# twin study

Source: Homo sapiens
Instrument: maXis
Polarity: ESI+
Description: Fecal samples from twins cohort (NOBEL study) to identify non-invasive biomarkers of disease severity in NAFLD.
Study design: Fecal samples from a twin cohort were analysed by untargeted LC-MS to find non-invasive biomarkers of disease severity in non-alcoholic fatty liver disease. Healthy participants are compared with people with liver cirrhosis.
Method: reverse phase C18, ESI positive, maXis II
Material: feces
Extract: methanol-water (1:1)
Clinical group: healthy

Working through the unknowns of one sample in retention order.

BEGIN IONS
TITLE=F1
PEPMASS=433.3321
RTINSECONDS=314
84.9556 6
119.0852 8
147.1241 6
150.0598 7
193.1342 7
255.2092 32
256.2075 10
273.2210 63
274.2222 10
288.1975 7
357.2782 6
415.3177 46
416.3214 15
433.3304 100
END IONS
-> Ion C27H45O4+, likely [M+H]+ of C27H44O4; structure open. (p = 0.73).
Ranked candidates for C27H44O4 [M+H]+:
  CC1COC(C2(O)OC3CC4C5CCC6CC(O)CCC6(C)C5CCC4(C)C3C2C)C1 (0.20)
  CC1COC2(OC3CC4C5CCC6CC(O)CCC6(C)C5CCC4(C)C3C2C)C(O)C1 (0.11)
  Barbourgenin, CC1C2C(CC3C4CCC5CC(O)CCC5(C)C4CCC32C)OC12CCC(CO)CO2 (0.05)
  something else (0.64)
Peak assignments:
  433.3304 C27H45O4+ precursor
  415.3177 C27H43O3+
  357.2782 C24H37O2+
  273.2210 C19H29O+
  255.2092 C19H27+
  119.0852 C9H11+

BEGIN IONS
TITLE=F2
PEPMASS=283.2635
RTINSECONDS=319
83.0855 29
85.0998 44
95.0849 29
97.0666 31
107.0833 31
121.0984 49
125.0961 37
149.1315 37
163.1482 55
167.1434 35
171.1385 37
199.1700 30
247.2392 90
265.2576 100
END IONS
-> Ion formula C18H35O2+; adduct and structure open. A better scan would help confirm this.

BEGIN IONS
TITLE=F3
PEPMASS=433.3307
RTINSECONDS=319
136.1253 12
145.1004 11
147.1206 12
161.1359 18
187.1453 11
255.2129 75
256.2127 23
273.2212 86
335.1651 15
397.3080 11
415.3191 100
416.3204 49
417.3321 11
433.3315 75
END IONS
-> Ion formula C27H45O4+; adduct and structure open. A better scan would help confirm this.

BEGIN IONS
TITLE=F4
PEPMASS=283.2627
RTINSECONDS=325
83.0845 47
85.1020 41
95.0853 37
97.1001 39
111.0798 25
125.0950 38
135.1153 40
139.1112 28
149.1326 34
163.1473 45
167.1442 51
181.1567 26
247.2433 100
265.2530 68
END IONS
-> Ion formula C18H35O2+; adduct and structure open. (p = 1.00).
Peak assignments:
  265.2530 C18H33O+
  149.1326 C11H17+
  139.1112 C9H15O+
  135.1153 C10H15+
  125.0950 C8H13O+
  111.0798 C7H11O+
  97.1001 C7H13+
  95.0853 C7H11+
  83.0845 C6H11+

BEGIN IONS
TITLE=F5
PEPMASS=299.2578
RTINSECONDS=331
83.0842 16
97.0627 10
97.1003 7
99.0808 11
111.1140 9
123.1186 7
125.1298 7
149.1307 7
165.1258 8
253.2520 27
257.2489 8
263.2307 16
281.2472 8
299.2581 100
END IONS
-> Ion formula C18H35O3+; adduct and structure open.

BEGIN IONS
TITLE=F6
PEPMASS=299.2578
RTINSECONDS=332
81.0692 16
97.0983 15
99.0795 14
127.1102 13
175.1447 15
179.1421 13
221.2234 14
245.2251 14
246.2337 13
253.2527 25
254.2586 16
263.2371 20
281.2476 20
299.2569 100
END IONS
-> Ion C18H35O3+, likely [M+H]+ of C18H34O3; structure open.

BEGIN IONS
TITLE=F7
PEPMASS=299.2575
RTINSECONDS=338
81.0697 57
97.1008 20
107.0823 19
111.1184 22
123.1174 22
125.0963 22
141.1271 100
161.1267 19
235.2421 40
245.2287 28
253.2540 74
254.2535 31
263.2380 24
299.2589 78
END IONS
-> Ion formula C18H35O3+; adduct and structure open.

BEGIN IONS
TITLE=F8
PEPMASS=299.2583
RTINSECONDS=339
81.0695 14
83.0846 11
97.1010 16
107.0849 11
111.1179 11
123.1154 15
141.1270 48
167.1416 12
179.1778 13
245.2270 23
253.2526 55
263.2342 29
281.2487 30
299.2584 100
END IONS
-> Ion C18H35O3+, likely [M+H]+ of C18H34O3; structure open. (p = 0.88).
Ranked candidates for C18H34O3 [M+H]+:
  10-Oxooctadecanoic acid, CCCCCCCCC(=O)CCCCCCCCC(=O)O (0.26)
  FA 18:1+1O, CCCCCCCCC1OC1CCCCCCCC(=O)O (0.05)
  something else (0.69)
Peak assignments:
  299.2584 C18H35O3+ precursor
  253.2526 C17H33O+
  245.2270 C18H29+
  179.1778 C13H23+
  167.1416 C11H19O+
  141.1270 C9H17O+
  123.1154 C9H15+
  107.0849 C8H11+
  97.1010 C7H13+
  83.0846 C6H11+
  81.0695 C6H9+

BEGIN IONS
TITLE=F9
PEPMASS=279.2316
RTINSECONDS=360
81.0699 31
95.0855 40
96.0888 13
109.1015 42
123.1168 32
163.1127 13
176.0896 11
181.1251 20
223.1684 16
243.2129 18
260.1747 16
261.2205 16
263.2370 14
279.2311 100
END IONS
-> Ion formula C18H31O2+; adduct and structure open.

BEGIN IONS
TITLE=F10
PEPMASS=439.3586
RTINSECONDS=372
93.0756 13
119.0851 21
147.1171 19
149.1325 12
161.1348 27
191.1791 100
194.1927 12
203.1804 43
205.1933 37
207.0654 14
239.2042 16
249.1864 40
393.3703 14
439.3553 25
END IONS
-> Ion formula C30H47O2+; adduct and structure open.

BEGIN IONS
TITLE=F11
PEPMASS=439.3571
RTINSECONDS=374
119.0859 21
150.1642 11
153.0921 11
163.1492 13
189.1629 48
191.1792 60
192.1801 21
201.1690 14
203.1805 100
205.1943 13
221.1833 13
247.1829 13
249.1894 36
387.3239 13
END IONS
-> By mass alone: 119.0859 C9H11+.

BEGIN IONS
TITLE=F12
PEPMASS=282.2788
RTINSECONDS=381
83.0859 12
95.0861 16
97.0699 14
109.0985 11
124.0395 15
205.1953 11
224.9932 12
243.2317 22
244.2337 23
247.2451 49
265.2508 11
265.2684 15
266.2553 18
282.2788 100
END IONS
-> Best ion formula, uncertain: C18H36NO+.

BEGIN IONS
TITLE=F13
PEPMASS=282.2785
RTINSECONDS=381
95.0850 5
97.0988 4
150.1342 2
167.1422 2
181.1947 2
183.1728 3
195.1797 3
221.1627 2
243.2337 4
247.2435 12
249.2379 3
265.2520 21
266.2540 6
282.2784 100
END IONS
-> Ion formula C18H36NO+; adduct and structure open.

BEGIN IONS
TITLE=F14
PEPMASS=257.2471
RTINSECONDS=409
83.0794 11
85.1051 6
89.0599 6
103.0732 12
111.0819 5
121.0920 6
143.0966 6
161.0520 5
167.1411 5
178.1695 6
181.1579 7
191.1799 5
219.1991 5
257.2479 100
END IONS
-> Ion C16H33O2+, likely [M+H]+ of C16H32O2; structure open.

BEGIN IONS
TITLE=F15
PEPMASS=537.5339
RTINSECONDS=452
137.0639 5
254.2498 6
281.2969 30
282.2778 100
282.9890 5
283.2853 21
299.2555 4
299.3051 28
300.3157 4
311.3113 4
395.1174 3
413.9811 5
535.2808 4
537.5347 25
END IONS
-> Tentatively N-[2-(hexadecanoylamino)ethyl]hexadecanamide, CCCCCCCCCCCCCCCC(=O)NCCNC(=O)CCCCCCCCCCCCCCC or a related isomer (C34H68N2O2, [M+H]+). Likely class: Fatty Acyls. A better scan would help confirm this. (p = 0.63).
Ranked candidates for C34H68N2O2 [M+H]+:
  N-[2-(hexadecanoylamino)ethyl]hexadecanamide, CCCCCCCCCCCCCCCC(=O)NCCNC(=O)CCCCCCCCCCCCCCC (0.63)
  something else (0.37)
Peak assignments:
  537.5347 C34H69N2O2+ precursor
  299.3051 C18H39N2O+
  282.2778 C18H36NO+

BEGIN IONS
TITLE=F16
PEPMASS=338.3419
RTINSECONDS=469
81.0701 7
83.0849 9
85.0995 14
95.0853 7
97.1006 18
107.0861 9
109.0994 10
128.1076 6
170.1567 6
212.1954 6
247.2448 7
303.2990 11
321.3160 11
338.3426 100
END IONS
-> Ion formula C22H44NO+; adduct and structure open.

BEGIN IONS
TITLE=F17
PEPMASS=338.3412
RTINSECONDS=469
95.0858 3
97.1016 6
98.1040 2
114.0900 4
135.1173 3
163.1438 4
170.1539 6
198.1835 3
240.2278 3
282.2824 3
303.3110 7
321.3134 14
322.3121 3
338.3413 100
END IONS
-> Tentatively the lipid FA 22:1 amide (C22H43NO, [M+H]+). (p = 0.65).
Peak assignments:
  338.3413 C22H44NO+ precursor
  321.3134 C22H41O+
  198.1835 C12H24NO+
  170.1539 C10H20NO+
  135.1173 C10H15+
  114.0900 C6H12NO+
  97.1016 C7H13+
  95.0858 C7H11+

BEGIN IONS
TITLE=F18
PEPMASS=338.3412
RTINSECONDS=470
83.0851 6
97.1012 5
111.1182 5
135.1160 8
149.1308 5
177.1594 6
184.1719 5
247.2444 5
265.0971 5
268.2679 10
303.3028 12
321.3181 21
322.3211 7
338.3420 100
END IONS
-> Ion formula C22H44NO+; adduct and structure open.

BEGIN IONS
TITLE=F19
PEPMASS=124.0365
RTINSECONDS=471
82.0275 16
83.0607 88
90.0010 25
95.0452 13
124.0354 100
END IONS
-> Best ion formula, uncertain: C4H7NNaO2+. A better scan would help confirm this.

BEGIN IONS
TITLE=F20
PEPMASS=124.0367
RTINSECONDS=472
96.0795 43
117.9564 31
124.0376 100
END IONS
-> Best ion formula, uncertain: C4H7NNaO2+. A better scan would help confirm this.

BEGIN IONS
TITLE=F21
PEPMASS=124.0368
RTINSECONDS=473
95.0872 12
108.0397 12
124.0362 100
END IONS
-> Best ion formula, uncertain: C4H7NNaO2+. A better scan would help confirm this.

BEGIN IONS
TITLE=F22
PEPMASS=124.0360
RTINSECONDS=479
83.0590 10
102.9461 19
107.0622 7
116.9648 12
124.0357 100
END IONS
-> Best ion formula, uncertain: C4H7NNaO2+. A better scan would help confirm this.

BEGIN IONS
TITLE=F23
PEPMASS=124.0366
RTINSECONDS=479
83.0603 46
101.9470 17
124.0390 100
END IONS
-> Best ion formula, uncertain: C4H7NNaO2+. A better scan would help confirm this.

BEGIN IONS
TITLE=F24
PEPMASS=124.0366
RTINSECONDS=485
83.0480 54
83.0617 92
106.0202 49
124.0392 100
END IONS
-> Best ion formula, uncertain: C4H7NNaO2+. A better scan would help confirm this.

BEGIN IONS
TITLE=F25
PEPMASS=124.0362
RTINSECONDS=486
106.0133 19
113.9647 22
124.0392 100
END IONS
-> Best ion formula, uncertain: C4H7NNaO2+. A better scan would help confirm this.

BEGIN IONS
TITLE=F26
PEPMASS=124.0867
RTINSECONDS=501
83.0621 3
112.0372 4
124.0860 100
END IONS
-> Ion formula C6H10N3+; adduct and structure open. A better scan would help confirm this.

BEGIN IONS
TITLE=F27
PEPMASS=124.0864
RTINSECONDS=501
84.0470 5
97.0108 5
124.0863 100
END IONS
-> Best ion formula, uncertain: C6H10N3+. A better scan would help confirm this.

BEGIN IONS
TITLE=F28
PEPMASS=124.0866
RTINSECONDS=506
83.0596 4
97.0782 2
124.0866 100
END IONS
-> Ion formula C6H10N3+; adduct and structure open. A better scan would help confirm this. (p = 0.98).
Peak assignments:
  124.0866 C6H10N3+ precursor
  83.0596 C4H7N2+

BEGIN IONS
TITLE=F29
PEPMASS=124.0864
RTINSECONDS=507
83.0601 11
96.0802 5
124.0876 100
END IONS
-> Ion formula C6H10N3+; adduct and structure open. A better scan would help confirm this. (p = 0.98).
Peak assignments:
  124.0876 C6H10N3+ precursor
  83.0601 C4H7N2+
